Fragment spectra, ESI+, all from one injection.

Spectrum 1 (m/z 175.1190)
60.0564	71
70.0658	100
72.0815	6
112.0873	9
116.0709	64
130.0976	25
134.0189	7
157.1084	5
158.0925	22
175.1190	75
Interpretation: Tentatively Arginine, NC(N)=NCCCC(N)C(=O)O (C6H14N4O2, [M+H]+). Observed at 16 s.
Annotated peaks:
- 70.0658 C4H8N+
- 72.0815 C4H10N+
- 112.0873 C5H10N3+ loss of CH5NO2
- 116.0709 C5H10NO2+ loss of CH5N3
- 130.0976 C5H12N3O+ loss of CH3NO
- 157.1084 C6H13N4O+ loss of H2O
- 158.0925 C6H12N3O2+ loss of NH3
- 175.1190 precursor
Ranked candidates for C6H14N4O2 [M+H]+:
- Arginine, NC(N)=NCCCC(N)C(=O)O 69%
- none of these 31%

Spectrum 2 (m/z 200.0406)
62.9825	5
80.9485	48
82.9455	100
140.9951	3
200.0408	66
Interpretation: Likely inorganic or metal-containing ion. Observed at 16 s.

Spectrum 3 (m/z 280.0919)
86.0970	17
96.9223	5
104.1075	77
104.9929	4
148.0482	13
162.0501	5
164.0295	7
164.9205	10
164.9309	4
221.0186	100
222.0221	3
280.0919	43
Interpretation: Likely Glycero-3-phosphocholine, C[N+](C)(C)CCOP(=O)([O-])OCC(O)CO (C8H20NO6P, [M+Na]+). Class: Glycerophospholipids. Observed at 16 s.
Annotated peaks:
- 86.0970 C5H12N+
- 104.1075 C5H14NO+ choline
- 221.0186 C5H11NaO6P+ (*CCOP(=O)([O-])OCC(O)CO)
- 280.0919 precursor
Ranked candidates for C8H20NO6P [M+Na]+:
- Glycero-3-phosphocholine, C[N+](C)(C)CCOP(=O)([O-])OCC(O)CO 86%
- beta-glycerylphosphocholine, C[N+](C)(C)CCOP(=O)([O-])OC(CO)CO 3%
- none of these 11%

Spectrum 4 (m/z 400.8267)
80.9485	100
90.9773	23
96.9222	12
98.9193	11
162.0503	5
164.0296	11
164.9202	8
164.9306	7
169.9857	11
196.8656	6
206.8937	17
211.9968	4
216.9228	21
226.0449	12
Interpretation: Likely inorganic or metal-containing ion. Observed at 17 s.

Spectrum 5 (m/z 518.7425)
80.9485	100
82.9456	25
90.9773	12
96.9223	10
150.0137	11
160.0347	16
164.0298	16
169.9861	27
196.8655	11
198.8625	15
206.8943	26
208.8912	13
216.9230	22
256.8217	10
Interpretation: Likely inorganic or metal-containing ion. Observed at 17 s.

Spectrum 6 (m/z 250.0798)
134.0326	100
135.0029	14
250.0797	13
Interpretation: [M+Na]+ of C9H13N3O4; a weak lead is Deoxycytidine, N=c1ccn(C2CC(O)C(CO)O2)c(O)n1 or something close to it. Observed at 18 s.
Annotated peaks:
- 134.0326 C4H5N3NaO+
- 250.0797 precursor
Ranked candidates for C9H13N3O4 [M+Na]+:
- Deoxycytidine, N=c1ccn(C2CC(O)C(CO)O2)c(O)n1 49%
- none of these 51%

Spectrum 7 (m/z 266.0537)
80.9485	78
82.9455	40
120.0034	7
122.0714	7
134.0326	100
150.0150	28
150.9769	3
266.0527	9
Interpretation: Ion formula probably C9H13KN3O4+. This scan alone may not settle the call. Observed at 18 s.

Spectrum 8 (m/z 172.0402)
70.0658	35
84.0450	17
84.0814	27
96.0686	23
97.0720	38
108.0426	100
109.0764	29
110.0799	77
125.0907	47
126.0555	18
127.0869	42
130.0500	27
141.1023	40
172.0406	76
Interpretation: Ion formula C5H11NNaO2S+; adduct and structure open. This ion alone may not settle the call. Observed at 19 s.

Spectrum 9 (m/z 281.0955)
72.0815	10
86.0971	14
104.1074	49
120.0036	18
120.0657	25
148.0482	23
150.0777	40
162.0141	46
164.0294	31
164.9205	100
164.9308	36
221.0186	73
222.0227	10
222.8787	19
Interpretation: Ion formula probably C8H20NNaO6P+. What was isolated is the M+1 isotope of that ion. Observed at 19 s.

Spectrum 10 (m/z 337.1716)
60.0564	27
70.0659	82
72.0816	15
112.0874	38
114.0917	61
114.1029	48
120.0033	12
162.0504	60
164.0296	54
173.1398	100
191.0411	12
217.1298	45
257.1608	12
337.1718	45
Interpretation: Ion C12H25N4O7+, likely [M+H]+ of C12H24N4O7; structure open. This scan alone may not settle the call. Observed at 20 s.
Annotated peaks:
- 70.0659 C4H8N+
- 72.0816 C4H10N+
- 112.0874 C5H10N3+
- 114.0917 C6H12NO+
- 114.1029 C5H12N3+
- 162.0504 C4H8N3O4+
- 173.1398 C7H17N4O+
- 191.0411 C4H7N4O5+
- 217.1298 C8H17N4O3+
- 257.1608 C11H21N4O3+ loss of CH4O4
- 337.1718 precursor
Ranked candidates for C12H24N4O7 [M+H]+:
- N2-Fructopyranosylarginine, N=C(N)NCCCC(NCC1(O)OCC(O)C(O)C1O)C(=O)O 9%
- NC(N)=NCCCC(NCC(=O)C(O)C(O)C(O)CO)C(=O)O 5%
- NC(N)=NCCCC(NC1C(O)OC(CO)C(O)C1O)C(=O)O 3%
- none of these 83%

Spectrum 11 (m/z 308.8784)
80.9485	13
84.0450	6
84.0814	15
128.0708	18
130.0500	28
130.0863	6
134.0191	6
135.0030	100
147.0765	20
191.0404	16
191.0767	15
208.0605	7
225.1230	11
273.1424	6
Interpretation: By mass alone: 84.0814 C5H10N+, 84.0450 C4H6NO+. Formula: undetermined. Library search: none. Observed at 20 s.

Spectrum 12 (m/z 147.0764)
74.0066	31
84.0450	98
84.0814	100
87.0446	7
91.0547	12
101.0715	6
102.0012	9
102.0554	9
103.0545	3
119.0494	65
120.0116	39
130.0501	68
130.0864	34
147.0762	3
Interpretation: Ion formula C5H11N2O3+; adduct and structure open. Observed at 20 s.

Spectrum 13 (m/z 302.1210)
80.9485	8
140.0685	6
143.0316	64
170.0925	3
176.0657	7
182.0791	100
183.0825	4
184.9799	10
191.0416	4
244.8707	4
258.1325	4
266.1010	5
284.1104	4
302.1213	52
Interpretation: Ion C11H21NNaO7+, likely [M+Na]+ of C11H21NO7; structure open. This scan alone may not settle the call. Observed at 21 s.
Annotated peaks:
- 140.0685 C5H11NNaO2+
- 143.0316 C4H8NaO4+
- 182.0791 C7H13NNaO3+
- 284.1104 C11H19NNaO6+ loss of H2O
- 302.1213 precursor
Ranked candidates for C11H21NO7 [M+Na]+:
- CC(C)C(NC(C=O)C(O)C(O)C(O)CO)C(=O)O 30%
- none of these 70%

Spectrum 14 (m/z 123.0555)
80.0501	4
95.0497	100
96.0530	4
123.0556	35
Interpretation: Ion formula C6H7N2O+; adduct and structure open. Observed at 22 s.

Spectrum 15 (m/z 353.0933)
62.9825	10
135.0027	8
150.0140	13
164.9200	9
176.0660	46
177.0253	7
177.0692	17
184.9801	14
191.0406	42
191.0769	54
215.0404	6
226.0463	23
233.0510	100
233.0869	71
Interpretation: Precursor loses C6H10O5 to 191.0406, C8H13NO5 to 150.0140. Formula: undetermined. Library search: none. Observed at 22 s.

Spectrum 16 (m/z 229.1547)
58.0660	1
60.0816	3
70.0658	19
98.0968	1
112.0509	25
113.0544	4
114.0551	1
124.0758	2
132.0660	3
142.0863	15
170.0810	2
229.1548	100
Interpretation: Ion formula probably C11H21N2O3+. Observed at 23 s.
Annotated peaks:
- 58.0660 C3H8N+
- 60.0816 C3H10N+
- 70.0658 C4H8N+
- 124.0758 C7H10NO+
- 132.0660 C5H10NO3+ loss of C6H11N
- 142.0863 C7H12NO2+ loss of C4H9NO
- 170.0810 C8H12NO3+ loss of C3H9N
- 229.1548 precursor

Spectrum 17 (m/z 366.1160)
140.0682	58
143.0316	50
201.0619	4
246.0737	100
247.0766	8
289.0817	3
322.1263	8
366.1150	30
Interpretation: Ion C15H21NNaO8+, likely [M+Na]+ of C15H21NO8; structure open. Observed at 24 s.
Annotated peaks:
- 140.0682 C5H11NNaO2+
- 143.0316 C4H8NaO4+
- 201.0619 C5H13O8+
- 246.0737 C11H13NNaO4+
- 322.1263 C14H21NNaO6+ loss of CO2
- 366.1150 precursor
Ranked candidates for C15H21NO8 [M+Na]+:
- O=CC(NC(Cc1ccc(O)cc1)C(=O)O)C(O)C(O)C(O)CO (in silico) 14%
- O=C(O)C1(O)CC(O)C(Nc2ccccc2)C(C(O)C(O)CO)O1 3%
- none of these 83%

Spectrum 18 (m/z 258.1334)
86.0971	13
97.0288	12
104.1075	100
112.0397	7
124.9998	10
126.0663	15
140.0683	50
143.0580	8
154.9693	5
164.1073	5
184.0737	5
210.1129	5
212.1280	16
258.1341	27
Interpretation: Ion formula C12H20NO5+; adduct and structure open. Class: Carboxylic acids and derivatives. This scan alone may not settle the call. Observed at 24 s.
Annotated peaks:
- 86.0971 C5H12N+
- 97.0288 C5H5O2+
- 104.1075 C5H14NO+
- 112.0397 C5H6NO2+
- 164.1073 C10H14NO+ loss of C2H6O4
- 210.1129 C11H16NO3+ loss of CH4O2
- 212.1280 C11H18NO3+ loss of CH2O2
- 258.1341 precursor

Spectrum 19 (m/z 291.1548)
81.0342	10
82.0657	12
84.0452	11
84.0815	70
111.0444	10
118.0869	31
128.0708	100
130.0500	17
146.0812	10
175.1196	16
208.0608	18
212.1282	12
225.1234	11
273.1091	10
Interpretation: Ion formula probably C12H23N2O6+. Class: Carboxylic acids and derivatives. Observed at 25 s.
Annotated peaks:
- 81.0342 C5H5O+
- 82.0657 C5H8N+
- 84.0452 C4H6NO+
- 84.0815 C5H10N+
- 111.0444 C6H7O2+
- 118.0869 C5H12NO2+
- 128.0708 C6H10NO2+
- 130.0500 C5H8NO3+
- 146.0812 C6H12NO3+
- 212.1282 C11H18NO3+ loss of CH5NO3
- 225.1234 C11H17N2O3+ loss of CH6O3

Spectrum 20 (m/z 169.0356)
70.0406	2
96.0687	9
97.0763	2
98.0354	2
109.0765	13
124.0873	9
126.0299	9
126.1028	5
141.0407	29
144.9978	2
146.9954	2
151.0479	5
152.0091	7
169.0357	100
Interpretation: Likely Uric acid, O=c1[nH]c(=O)c2[nH]c(O)nc2[nH]1 (C5H4N4O3, [M+H]+). Class: Imidazopyrimidines. Observed at 27 s.
Annotated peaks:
- 98.0354 C3H4N3O+ loss of C2HNO2
- 126.0299 C4H4N3O2+ loss of HNCO
- 141.0407 C4H5N4O2+ loss of CO
- 169.0357 precursor
Ranked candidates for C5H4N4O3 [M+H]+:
- Uric acid, O=c1[nH]c(=O)c2[nH]c(O)nc2[nH]1 85%
- 2,4-dihydro-1H-pyrazolo[4,3-d]pyrimidine-3,5,7-trione, O=c1[nH]c(=O)c2[nH][nH]c(=O)c2[nH]1 4%
- none of these 11%

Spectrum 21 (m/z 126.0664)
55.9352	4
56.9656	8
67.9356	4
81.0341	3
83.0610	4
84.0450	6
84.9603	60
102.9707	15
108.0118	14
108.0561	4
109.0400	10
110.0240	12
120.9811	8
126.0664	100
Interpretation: Ion C5H8N3O+, likely [M+H]+ of C5H7N3O; structure open. Observed at 27 s.

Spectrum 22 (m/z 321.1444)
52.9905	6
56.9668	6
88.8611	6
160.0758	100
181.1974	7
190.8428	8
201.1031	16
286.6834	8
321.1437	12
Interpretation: Ion formula probably C16H21N2O5+. Observed at 27 s.
Annotated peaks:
- 160.0758 C10H10NO+
- 201.1031 C12H13N2O+
- 321.1437 precursor

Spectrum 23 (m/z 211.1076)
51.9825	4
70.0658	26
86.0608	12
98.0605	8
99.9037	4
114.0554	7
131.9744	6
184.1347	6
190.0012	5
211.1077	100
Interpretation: Ion C10H15N2O3+, likely [M+H]+ of C10H14N2O3; structure open. Observed at 28 s.
Annotated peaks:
- 70.0658 C4H8N+
- 86.0608 C4H8NO+
- 98.0605 C5H8NO+
- 114.0554 C5H8NO2+ loss of C5H7NO
- 211.1077 precursor
Ranked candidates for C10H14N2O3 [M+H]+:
- Cyclic-Pro-hyp, O=C1C2CC(O)CN2C(=O)C2CCCN12 53%
- C=CCC1C(=O)N2CCCC2C(=O)N1O 6%
- none of these 41%

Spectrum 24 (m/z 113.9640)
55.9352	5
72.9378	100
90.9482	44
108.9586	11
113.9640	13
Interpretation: Reads as iron adduct ion (FeC2H4NO+). Observed at 28 s.

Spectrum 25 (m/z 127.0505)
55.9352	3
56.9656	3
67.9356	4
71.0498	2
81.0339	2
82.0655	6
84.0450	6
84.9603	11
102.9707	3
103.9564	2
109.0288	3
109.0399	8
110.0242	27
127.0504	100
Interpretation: Tentatively Thymine, Cc1cnc(O)nc1O (C5H6N2O2, [M+H]+). Observed at 30 s.
Annotated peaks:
- 71.0498 C4H7O+ loss of CN2O
- 84.0450 C4H6NO+ loss of HNCO
- 109.0399 C5H5N2O+ loss of H2O
- 110.0242 C5H4NO2+ loss of NH3
- 127.0504 precursor
Ranked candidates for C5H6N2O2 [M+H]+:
- Thymine, Cc1cnc(O)nc1O 64%
- none of these 36%

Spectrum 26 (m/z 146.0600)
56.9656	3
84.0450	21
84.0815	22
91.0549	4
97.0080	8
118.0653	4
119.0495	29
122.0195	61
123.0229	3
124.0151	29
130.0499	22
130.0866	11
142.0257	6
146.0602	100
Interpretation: Ion formula C9H8NO+; adduct and structure open. This scan alone may not settle the call. Observed at 31 s.

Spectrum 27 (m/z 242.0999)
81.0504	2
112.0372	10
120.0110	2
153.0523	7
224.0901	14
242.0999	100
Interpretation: Likely pantothenic acid, CC(C)(CO)C(O)C(=O)NCCC(=O)O (C9H17NO5, [M+Na]+). Observed at 33 s.
Annotated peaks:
- 112.0372 C3H7NNaO2+
- 153.0523 C6H10NaO3+ loss of C3H7NO2
- 224.0901 C9H15NNaO4+ loss of H2O
- 242.0999 precursor
Ranked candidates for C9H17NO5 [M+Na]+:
- pantothenic acid, CC(C)(CO)C(O)C(=O)NCCC(=O)O 85%
- none of these 15%

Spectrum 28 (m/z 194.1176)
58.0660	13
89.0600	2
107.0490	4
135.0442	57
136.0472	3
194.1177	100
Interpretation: Tentatively (4-carboxyphenyl)methyl-trimethylazanium, C[N+](C)(C)Cc1ccc(C(=O)O)cc1 (C11H16NO2, [M]+). Observed at 34 s.
Annotated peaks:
- 58.0660 C3H8N+
- 107.0490 C7H7O+ loss of C4H9NO
- 135.0442 C8H7O2+ loss of C3H9N
- 194.1177 precursor
Ranked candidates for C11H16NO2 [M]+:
- (4-carboxyphenyl)methyl-trimethylazanium, C[N+](C)(C)Cc1ccc(C(=O)O)cc1 57%
- (3-carboxyphenyl)methyl-trimethylazanium, C[N+](C)(C)Cc1cccc(C(=O)O)c1 6%
- none of these 37%

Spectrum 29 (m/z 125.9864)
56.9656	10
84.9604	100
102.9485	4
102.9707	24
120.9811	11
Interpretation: Reads as calcium adduct ion (CaC3H4NO2+). Observed at 34 s.

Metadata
Organism: Rattus norvegicus
Instrument: Q Exactive
Sample: sleep: sleep deprivation; material: blood plasma; latitude and longitude as deposited: 42.06 N, 87.67 W; method: C18 reverse phase, positive mode, Q Exactive; time: time point 4; treatment: prebiotic diet (GOS and polydextrose); extract: methanol-water methanol-water (4:1); strain: Sprague Dawley
Study: ONR Primary - Stool and Plasma
Tags: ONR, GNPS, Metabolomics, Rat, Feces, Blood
